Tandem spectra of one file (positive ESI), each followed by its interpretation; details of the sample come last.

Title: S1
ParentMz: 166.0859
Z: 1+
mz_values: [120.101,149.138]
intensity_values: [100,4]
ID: Ion formula C9H12NO2+; adduct and structure open. This scan alone may not settle the call. Some main peaks are unassigned, so the spectrum may be mixed. Eluted at 882 s. CE 35.

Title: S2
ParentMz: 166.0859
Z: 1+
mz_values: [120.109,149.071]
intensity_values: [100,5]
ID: Best ion formula, uncertain: C9H12NO2+. This scan alone may not settle the call. Some main peaks are unassigned, so the spectrum may be mixed. Eluted at 880 s. CE 35.

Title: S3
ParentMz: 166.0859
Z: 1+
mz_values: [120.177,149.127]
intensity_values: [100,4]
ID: Best ion formula, uncertain: C9H12NO2+. This scan alone may not settle the call. Some main peaks are unassigned, so the spectrum may be mixed. Eluted at 883 s. CE 35.

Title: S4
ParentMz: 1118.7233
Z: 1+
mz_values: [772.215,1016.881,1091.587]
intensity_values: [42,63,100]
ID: Best ion formula, uncertain: C60H96N9O11+. This scan alone may not settle the call. Some main peaks are unassigned, so the spectrum may be mixed. Eluted at 863 s. CE 35.

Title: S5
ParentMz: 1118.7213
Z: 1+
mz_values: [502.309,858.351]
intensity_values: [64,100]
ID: Best ion formula, uncertain: C60H96N9O11+. Another ion of the same compound would help confirm this. Some main peaks are unassigned, so the spectrum may be mixed. Eluted at 897 s. CE 35.

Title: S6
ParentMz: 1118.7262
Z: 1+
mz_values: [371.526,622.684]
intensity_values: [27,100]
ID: Best ion formula, uncertain: C60H96N9O11+. Another ion of the same compound would help confirm this. Eluted at 898 s. CE 35.

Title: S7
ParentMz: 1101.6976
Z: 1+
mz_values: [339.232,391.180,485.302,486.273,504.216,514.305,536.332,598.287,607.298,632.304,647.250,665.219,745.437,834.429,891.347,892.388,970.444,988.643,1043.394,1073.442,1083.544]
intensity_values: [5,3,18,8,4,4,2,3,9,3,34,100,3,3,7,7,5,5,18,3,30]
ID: [M+H]+ of C60H92N8O11; a weak lead is Aureobasidin A, CCC(C)C1NC(=O)C2CCCN2C(=O)C(Cc2ccccc2)N(C)C(=O)C(Cc2ccccc2)NC(=O)C(C(C)C)N(C)C(=O)C(C(C)CC)OC(=O)C(C(C)(C)O)N(C)C(=O)C(CC(C)C)NC(=O)C(C(C)C)N(C)C1=O or something close to it. (p = 0.56). Eluted at 877 s. CE 35.
Assigned peaks: 665.219 = C31H33N6O11+
Ranked candidates for C60H92N8O11 [M+H]+: Aureobasidin A, CCC(C)C1NC(=O)C2CCCN2C(=O)C(Cc2ccccc2)N(C)C(=O)C(Cc2ccccc2)NC(=O)C(C(C)C)N(C)C(=O)C(C(C)CC)OC(=O)C(C(C)(C)O)N(C)C(=O)C(CC(C)C)NC(=O)C(C(C)C)N(C)C1=O: 56%; other: 44%

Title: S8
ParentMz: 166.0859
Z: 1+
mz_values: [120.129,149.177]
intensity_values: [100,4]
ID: Best ion formula, uncertain: C9H12NO2+. This scan alone may not settle the call. Some main peaks are unassigned, so the spectrum may be mixed. Eluted at 874 s. CE 35.

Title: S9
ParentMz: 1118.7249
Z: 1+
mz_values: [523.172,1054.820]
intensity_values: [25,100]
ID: Best ion formula, uncertain: C60H96N9O11+. Another ion of the same compound would help confirm this. Some main peaks are unassigned, so the spectrum may be mixed. Eluted at 895 s. CE 35.

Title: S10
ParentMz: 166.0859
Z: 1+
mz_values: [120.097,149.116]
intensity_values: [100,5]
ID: Best ion formula, uncertain: C9H12NO2+. This scan alone may not settle the call. Some main peaks are unassigned, so the spectrum may be mixed. Eluted at 885 s. CE 35.

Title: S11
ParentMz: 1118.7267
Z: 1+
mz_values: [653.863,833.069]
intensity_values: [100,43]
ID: Best ion formula, uncertain: C60H96N9O11+. Another ion of the same compound would help confirm this. Some main peaks are unassigned, so the spectrum may be mixed. Eluted at 893 s. CE 35.

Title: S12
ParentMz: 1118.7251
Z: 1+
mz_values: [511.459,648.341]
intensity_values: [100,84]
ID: Best ion formula, uncertain: C60H96N9O11+. Another ion of the same compound would help confirm this. (p = 0.73). Eluted at 901 s. CE 35.

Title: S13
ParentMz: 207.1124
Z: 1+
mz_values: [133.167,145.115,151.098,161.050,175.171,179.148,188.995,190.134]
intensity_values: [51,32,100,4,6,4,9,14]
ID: Best ion formula, uncertain: C11H15N2O2+. Another ion of the same compound would help confirm this. (p = 0.77). Eluted at 876 s. CE 35.

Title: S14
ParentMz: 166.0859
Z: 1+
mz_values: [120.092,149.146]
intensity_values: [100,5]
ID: Best ion formula, uncertain: C9H12NO2+. Some main peaks are unassigned, so the spectrum may be mixed. Eluted at 876 s. CE 35.

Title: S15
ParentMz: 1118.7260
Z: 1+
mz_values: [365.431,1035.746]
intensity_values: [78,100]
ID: Best ion formula, uncertain: C60H96N9O11+. This scan alone may not settle the call. Some main peaks are unassigned, so the spectrum may be mixed. Eluted at 865 s. CE 35.

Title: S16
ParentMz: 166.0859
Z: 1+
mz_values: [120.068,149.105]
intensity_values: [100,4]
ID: Ion formula C9H12NO2+; adduct and structure open. This scan alone may not settle the call. Some main peaks are unassigned, so the spectrum may be mixed. Eluted at 878 s. CE 35.

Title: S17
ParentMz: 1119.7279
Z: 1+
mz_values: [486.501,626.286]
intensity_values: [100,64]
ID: Likely Aureobasidin A, CCC(C)C1NC(=O)C2CCCN2C(=O)C(Cc2ccccc2)N(C)C(=O)C(Cc2ccccc2)NC(=O)C(C(C)C)N(C)C(=O)C(C(C)CC)OC(=O)C(C(C)(C)O)N(C)C(=O)C(CC(C)C)NC(=O)C(C(C)C)N(C)C1=O or a close isomer (C60H92N8O11, [M+NH4]+). The selected precursor is its M+1 isotope peak. (p = 0.73). Eluted at 864 s. CE 35.

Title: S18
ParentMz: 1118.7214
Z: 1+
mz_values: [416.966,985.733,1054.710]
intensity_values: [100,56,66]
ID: Best ion formula, uncertain: C60H96N9O11+. This scan alone may not settle the call. (p = 0.80). Eluted at 869 s. CE 35.
Assigned peaks: 1054.710 = C59H92N9O8+ loss of CH2O2 + H2O

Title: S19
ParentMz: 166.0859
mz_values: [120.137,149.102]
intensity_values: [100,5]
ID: Ion formula C9H12NO2+; adduct and structure open. This scan alone may not settle the call. Some main peaks are unassigned, so the spectrum may be mixed. Eluted at 888 s. CE 35.

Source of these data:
Species named by the depositors: Brassica oleracea var. capitata
Instrument: LTQ-FT (Thermo Fisher Scientific)
Run details: tissue: leaf; cultivar: YR Tenkuu; organism: Brassica oleracea var. capitata
Project: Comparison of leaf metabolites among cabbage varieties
